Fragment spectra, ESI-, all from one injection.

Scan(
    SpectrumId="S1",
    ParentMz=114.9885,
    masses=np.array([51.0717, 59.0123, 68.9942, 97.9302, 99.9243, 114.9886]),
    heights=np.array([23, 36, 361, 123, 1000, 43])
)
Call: Reads as inorganic or metal-containing ion. A better scan would help confirm this. The spectrum may be mixed. RT = 16.9 min Collision energy 21.5.

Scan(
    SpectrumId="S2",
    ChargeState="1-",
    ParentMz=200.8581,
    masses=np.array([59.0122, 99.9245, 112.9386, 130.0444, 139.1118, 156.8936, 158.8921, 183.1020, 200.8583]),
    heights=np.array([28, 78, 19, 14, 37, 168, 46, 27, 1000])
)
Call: Reads as inorganic or metal-containing ion. The spectrum may be mixed. RT = 16.9 min Collision energy 21.5.

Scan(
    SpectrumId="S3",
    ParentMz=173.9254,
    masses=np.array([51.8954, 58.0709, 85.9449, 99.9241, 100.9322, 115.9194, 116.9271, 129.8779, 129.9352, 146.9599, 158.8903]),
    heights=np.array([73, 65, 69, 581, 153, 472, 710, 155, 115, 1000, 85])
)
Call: Reads as inorganic or metal-containing ion. RT = 16.9 min Collision energy 21.5.

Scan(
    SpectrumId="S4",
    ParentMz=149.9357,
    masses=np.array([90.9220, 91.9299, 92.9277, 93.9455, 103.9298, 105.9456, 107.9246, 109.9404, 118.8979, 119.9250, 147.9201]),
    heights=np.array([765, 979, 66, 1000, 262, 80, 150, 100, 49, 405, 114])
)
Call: Reads as inorganic or metal-containing ion. RT = 16.9 min Collision energy 21.5.

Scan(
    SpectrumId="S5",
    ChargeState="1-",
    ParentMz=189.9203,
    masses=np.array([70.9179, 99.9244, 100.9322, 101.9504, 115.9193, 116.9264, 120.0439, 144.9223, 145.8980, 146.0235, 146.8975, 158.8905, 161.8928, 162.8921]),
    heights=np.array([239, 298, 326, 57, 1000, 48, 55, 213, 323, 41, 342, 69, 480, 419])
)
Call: Reads as inorganic or metal-containing ion. RT = 16.9 min Collision energy 21.5.

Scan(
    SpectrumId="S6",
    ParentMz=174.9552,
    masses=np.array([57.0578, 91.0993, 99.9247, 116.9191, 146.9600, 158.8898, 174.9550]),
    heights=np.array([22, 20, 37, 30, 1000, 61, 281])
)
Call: Reads as inorganic or metal-containing ion. A better scan would help confirm this. RT = 16.9 min Collision energy 21.5.

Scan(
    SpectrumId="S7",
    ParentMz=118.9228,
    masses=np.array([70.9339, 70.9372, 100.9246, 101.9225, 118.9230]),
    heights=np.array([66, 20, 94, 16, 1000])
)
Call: Reads as inorganic or metal-containing ion. A better scan would help confirm this. The spectrum may be mixed. RT = 16.9 min Collision energy 21.5.

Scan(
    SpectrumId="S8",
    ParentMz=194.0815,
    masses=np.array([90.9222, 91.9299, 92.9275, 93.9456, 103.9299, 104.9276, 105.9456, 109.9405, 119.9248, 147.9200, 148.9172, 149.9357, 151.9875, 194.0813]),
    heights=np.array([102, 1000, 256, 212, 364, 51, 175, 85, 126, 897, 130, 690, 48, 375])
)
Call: Reads as inorganic or metal-containing ion. The spectrum may be mixed. RT = 16.9 min Collision energy 21.5.

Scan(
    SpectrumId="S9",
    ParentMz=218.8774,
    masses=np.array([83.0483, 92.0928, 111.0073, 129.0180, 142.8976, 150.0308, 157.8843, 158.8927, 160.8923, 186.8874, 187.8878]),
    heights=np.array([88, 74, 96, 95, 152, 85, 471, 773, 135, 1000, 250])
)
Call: Reads as inorganic or metal-containing ion. RT = 16.9 min Collision energy 21.5.

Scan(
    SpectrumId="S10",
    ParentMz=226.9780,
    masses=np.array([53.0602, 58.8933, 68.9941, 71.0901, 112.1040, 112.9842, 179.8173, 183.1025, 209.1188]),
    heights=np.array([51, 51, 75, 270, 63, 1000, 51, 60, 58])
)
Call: Reads as inorganic or metal-containing ion. A better scan would help confirm this. RT = 16.9 min Collision energy 21.5.

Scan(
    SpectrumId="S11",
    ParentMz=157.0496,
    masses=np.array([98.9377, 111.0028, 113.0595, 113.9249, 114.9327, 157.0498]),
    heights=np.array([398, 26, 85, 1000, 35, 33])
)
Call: Reads as inorganic or metal-containing ion. The spectrum may be mixed. RT = 16.9 min Collision energy 21.5.

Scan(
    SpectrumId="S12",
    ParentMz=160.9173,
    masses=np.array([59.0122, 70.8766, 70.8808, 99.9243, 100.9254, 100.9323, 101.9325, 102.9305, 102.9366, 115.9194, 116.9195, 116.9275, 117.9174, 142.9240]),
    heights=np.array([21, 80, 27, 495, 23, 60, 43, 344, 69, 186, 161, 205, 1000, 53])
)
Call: Reads as inorganic or metal-containing ion. The spectrum may be mixed. RT = 16.9 min Collision energy 21.5.

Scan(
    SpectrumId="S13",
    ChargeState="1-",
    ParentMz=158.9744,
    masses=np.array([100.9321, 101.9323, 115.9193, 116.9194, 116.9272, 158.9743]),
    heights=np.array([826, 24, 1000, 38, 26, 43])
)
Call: Reads as inorganic or metal-containing ion. RT = 16.9 min Collision energy 21.5.

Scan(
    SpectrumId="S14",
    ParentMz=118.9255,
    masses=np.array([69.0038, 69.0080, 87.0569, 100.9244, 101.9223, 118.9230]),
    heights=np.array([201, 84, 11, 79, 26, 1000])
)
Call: Reads as inorganic or metal-containing ion. A better scan would help confirm this. The spectrum may be mixed. RT = 16.9 min Collision energy 21.5.

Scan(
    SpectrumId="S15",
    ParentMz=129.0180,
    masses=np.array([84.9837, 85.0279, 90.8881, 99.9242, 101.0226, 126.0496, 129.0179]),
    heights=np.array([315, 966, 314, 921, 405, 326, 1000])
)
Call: Reads as inorganic or metal-containing ion. The spectrum may be mixed. RT = 16.9 min Collision energy 21.5.

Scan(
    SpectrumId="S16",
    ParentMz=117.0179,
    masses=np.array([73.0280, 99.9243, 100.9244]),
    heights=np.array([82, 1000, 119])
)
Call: Reads as inorganic or metal-containing ion. The spectrum may be mixed. RT = 16.9 min Collision energy 21.5.

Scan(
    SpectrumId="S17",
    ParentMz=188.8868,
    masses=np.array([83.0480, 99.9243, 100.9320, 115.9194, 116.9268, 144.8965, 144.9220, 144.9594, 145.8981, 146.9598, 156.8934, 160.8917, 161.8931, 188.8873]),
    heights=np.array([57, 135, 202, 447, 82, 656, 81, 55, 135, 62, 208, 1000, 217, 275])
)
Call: Reads as inorganic or metal-containing ion. RT = 16.9 min Collision energy 21.5.

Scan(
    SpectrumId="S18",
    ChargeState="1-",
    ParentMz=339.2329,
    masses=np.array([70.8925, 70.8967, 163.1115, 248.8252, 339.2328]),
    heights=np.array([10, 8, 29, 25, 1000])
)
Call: Ion formula C23H31O2-; adduct and structure open. RT = 16.9 min Collision energy 21.5.

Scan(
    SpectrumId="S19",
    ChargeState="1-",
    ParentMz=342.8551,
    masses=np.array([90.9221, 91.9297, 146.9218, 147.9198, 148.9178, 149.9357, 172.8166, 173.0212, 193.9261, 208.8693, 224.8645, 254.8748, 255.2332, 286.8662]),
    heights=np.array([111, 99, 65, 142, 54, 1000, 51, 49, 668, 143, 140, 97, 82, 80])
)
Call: Reads as inorganic or metal-containing ion. RT = 16.9 min Collision energy 21.5.

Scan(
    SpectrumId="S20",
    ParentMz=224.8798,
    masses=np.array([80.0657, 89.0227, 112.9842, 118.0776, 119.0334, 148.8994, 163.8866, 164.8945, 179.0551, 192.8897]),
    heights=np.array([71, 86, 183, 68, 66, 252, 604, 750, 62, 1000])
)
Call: Reads as inorganic or metal-containing ion. RT = 17.0 min Collision energy 21.5.

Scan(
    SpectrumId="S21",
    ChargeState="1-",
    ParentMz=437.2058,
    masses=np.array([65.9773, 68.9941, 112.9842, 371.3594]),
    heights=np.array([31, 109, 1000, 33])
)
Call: Ion formula probably C23H30N2NaO5-. Another ion of the same compound would help confirm this. RT = 17.0 min Collision energy 21.5.

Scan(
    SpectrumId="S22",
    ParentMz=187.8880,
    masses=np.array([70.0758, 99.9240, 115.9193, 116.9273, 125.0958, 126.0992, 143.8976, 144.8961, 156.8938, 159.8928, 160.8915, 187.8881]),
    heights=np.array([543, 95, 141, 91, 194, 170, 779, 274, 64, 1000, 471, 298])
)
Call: Reads as inorganic or metal-containing ion. RT = 17.0 min Collision energy 21.5.

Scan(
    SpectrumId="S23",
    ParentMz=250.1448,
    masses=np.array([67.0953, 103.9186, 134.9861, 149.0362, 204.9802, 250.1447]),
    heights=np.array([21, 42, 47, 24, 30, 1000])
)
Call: Reads as inorganic or metal-containing ion. A better scan would help confirm this. RT = 17.0 min Collision energy 21.5.

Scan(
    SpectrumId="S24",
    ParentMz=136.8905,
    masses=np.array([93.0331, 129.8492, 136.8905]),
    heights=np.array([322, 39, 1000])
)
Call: Reads as inorganic or metal-containing ion. A better scan would help confirm this. The spectrum may be mixed. RT = 17.0 min Collision energy 21.5.

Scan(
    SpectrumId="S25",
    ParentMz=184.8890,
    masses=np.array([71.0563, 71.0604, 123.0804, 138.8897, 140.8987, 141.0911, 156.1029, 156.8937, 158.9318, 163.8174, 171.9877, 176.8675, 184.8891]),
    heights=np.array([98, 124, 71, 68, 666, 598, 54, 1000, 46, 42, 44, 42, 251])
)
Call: Losses from the precursor: CO to 156.8937, CO2 to 140.8987. Formula: undetermined. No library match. The spectrum may be mixed. RT = 17.0 min Collision energy 21.5.

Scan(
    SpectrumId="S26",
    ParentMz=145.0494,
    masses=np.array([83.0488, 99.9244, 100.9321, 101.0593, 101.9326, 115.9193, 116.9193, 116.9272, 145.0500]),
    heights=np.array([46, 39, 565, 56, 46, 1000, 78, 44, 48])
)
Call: Reads as inorganic or metal-containing ion. The spectrum may be mixed. RT = 17.0 min Collision energy 21.5.

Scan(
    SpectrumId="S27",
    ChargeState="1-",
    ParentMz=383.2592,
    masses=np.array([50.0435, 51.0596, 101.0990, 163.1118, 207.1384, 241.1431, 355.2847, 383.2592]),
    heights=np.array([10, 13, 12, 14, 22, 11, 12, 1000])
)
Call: Ion formula C25H35O3-; adduct and structure open. A better scan would help confirm this. RT = 17.0 min Collision energy 21.5.

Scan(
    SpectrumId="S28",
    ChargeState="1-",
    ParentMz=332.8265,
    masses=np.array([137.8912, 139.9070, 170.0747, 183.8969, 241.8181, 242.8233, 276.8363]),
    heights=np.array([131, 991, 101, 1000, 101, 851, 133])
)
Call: Reads as inorganic or metal-containing ion. RT = 17.0 min Collision energy 21.5.

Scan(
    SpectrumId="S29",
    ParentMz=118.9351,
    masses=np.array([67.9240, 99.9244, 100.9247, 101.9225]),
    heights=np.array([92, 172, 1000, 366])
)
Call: Reads as inorganic or metal-containing ion. A better scan would help confirm this. The spectrum may be mixed. RT = 17.0 min Collision energy 21.5.

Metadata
Organism or sample type: Solanum lycopersicum
MS platform: Thermo Q Exactive Plus Orbitrap
Sample: strain: Moneymaker; extract: isopropanol/chloroform/methanol lipid extraction; treatment: hypoxia (48 h waterlogging); material: roots; method: C30 reversed phase, negative mode
Dataset: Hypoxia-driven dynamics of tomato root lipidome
